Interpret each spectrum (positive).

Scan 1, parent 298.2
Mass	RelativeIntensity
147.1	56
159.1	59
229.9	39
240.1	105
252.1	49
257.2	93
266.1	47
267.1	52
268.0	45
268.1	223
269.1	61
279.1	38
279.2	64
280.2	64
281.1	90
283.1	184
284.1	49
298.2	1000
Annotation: Ion formula probably C17H20N3O2+. It comes off at 177 s.

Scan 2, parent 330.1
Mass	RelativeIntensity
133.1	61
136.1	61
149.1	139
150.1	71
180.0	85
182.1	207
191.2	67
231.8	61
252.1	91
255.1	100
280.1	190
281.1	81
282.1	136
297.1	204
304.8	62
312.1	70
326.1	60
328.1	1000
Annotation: Composition C17H20N3O2S+; not identified further. It comes off at 182 s.

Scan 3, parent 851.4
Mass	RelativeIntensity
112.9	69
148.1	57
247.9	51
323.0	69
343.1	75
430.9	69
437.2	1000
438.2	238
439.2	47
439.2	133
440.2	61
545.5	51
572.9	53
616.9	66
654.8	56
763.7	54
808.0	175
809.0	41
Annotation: Ion formula probably C48H60NaO12+. Estimated probability 0.79. It comes off at 264 s.

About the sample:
MS platform: maXis
Preparation in this study: Compounds in DMSO at 10 mM, pooled from plate wells, analysed by LC-MS/MS on a maXis qTOF.
Extract: DMSO
Material: pooled drug library compounds in DMSO
Run type: standard
Title: FDA(Selleckchemicals) NIHcollectionIandII
Accession: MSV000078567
